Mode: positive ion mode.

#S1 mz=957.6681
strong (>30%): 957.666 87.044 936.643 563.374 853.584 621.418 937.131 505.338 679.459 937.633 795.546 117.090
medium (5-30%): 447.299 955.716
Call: Low-mass fragments fit 87.044 C4H7O2+. RT 591 s.

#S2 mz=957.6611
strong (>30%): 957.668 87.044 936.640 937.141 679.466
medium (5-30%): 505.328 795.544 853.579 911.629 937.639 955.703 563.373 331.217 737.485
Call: Low-mass fragments fit 87.044 C4H7O2+. RT 592 s.

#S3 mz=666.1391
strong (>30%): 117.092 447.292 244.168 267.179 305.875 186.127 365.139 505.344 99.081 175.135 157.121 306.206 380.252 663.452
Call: Reads as inorganic or metal-containing ion. A better scan would help confirm this. RT 593 s.

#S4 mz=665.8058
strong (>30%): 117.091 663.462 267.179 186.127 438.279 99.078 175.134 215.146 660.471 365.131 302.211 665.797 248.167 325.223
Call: Reads as inorganic or metal-containing ion. A better scan would help confirm this. RT 594 s.

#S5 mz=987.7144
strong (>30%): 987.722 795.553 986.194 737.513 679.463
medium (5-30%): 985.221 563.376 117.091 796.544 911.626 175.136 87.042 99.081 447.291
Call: Low-mass fragments fit 117.091 C6H13O2+, 99.081 C6H11O+. RT 596 s.

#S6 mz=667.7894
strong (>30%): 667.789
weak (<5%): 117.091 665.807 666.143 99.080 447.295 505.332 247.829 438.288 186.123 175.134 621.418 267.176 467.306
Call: Reads as inorganic or metal-containing ion. A better scan would help confirm this. RT 597 s.

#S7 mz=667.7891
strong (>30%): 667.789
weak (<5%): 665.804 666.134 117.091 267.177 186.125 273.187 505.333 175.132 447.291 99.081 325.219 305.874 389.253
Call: Reads as inorganic or metal-containing ion. A better scan would help confirm this. RT 598 s.

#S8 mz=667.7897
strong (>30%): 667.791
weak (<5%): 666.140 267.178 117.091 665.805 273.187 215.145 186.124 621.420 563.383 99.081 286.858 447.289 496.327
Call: Reads as inorganic or metal-containing ion. A better scan would help confirm this. RT 598 s.

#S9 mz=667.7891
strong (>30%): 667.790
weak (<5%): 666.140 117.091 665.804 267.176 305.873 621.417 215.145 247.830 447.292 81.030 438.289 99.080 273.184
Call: Reads as inorganic or metal-containing ion. A better scan would help confirm this. RT 599 s.

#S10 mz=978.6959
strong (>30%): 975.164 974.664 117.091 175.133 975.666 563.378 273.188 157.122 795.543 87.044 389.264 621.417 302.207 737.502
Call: Low-mass fragments fit 117.091 C6H13O2+, 87.044 C4H7O2+. RT 600 s.

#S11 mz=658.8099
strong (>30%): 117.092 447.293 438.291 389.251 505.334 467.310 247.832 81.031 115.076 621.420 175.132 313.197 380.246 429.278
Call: Low-mass fragments fit 115.076 C6H11O2+. RT 600 s.

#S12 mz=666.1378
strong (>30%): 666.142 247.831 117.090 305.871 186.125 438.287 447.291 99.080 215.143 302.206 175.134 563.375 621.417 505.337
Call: Reads as inorganic or metal-containing ion. A better scan would help confirm this. RT 600 s.

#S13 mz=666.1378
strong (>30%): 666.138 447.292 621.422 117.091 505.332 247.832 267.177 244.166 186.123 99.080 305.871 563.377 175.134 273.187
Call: Reads as inorganic or metal-containing ion. A better scan would help confirm this. RT 601 s.

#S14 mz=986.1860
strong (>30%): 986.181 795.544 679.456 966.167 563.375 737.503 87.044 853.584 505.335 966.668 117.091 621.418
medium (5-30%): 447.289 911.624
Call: Low-mass fragments fit 117.091 C6H13O2+, 87.044 C4H7O2+. RT 602 s.

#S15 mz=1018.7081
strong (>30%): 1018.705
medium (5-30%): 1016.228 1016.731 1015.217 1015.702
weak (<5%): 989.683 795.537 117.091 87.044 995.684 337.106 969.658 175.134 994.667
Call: Low-mass fragments fit 117.091 C6H13O2+, 87.044 C4H7O2+. RT 610 s.

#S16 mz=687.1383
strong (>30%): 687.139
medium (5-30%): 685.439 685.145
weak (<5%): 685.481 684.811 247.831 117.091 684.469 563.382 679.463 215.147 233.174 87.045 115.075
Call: Low-mass fragments fit 117.091 C6H13O2+, 115.075 C6H11O2+, 87.045 C4H7O2+. RT 611 s.

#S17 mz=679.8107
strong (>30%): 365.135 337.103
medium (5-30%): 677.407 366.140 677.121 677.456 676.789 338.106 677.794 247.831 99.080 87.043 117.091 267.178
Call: Low-mass fragments fit 117.091 C6H13O2+, 87.043 C4H7O2+. RT 612 s.

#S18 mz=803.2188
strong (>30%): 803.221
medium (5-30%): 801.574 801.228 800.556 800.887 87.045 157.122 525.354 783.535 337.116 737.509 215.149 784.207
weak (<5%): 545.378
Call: Low-mass fragments fit 87.045 C4H7O2+. RT 612 s.

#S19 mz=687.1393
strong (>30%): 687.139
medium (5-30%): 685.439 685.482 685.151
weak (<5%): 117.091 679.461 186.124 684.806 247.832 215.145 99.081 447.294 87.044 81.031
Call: Low-mass fragments fit 99.081 C6H11O+, 87.044 C4H7O2+. RT 614 s.

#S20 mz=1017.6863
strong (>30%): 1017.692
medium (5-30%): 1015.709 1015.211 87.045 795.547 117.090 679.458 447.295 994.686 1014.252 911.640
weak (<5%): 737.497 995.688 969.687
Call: Low-mass fragments fit 87.045 C4H7O2+. RT 614 s.

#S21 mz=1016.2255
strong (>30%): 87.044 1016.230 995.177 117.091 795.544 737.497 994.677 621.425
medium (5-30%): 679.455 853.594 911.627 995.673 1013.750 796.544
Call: Low-mass fragments fit 117.091 C6H13O2+, 87.044 C4H7O2+. RT 614 s.

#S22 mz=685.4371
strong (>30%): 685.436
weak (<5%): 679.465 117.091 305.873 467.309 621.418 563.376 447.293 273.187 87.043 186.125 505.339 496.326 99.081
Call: Best ion formula, uncertain: C42H63NaO4P+. Another ion of the same compound would help confirm this. RT 615 s.

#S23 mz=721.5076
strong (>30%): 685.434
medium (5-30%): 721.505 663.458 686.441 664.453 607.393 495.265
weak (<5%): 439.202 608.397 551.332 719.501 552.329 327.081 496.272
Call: Best ion formula, uncertain: C44H70N2O4P+. Another ion of the same compound would help confirm this. Some main peaks are unassigned, so the spectrum may be mixed. RT 615 s.

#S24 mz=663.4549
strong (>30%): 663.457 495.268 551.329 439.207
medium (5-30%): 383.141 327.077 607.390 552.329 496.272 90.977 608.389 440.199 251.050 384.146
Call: Likely Tris(2,4-di-tert-butylphenyl)phosphate, CC(C)(C)c1ccc(OP(=O)(Oc2ccc(C(C)(C)C)cc2C(C)(C)C)Oc2ccc(C(C)(C)C)cc2C(C)(C)C)c(C(C)(C)C)c1 (C42H63O4P, [M+H]+). RT 616 s.

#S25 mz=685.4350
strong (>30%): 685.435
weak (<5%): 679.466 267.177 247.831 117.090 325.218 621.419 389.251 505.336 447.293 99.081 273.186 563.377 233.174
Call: Best ion formula, uncertain: C42H63NaO4P+. Another ion of the same compound would help confirm this. RT 617 s.

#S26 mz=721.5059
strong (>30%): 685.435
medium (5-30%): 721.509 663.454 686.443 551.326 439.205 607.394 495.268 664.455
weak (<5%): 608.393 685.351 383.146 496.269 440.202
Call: Best ion formula, uncertain: C44H70N2O4P+. Another ion of the same compound would help confirm this. Some main peaks are unassigned, so the spectrum may be mixed. RT 617 s.

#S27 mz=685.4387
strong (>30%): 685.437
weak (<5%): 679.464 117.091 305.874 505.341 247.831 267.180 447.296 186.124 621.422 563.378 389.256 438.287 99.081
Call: Best ion formula, uncertain: C42H63NaO4P+. Another ion of the same compound would help confirm this. RT 618 s.

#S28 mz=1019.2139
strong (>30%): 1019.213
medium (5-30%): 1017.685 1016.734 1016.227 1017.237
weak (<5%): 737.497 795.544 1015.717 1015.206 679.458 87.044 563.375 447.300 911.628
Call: Low-mass fragments fit 87.044 C4H7O2+. RT 618 s.

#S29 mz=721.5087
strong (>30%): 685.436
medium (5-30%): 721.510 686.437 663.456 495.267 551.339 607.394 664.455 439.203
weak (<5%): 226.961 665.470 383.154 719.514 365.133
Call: Best ion formula, uncertain: C44H70N2O4P+. Another ion of the same compound would help confirm this. Some main peaks are unassigned, so the spectrum may be mixed. RT 618 s.

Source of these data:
Species: Homo sapiens
MS platform: maXis
Preparation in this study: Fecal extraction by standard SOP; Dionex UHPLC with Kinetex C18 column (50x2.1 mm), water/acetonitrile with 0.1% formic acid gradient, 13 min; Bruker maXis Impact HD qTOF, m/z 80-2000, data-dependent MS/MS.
Material: feces
Data set: Danone fermentation study
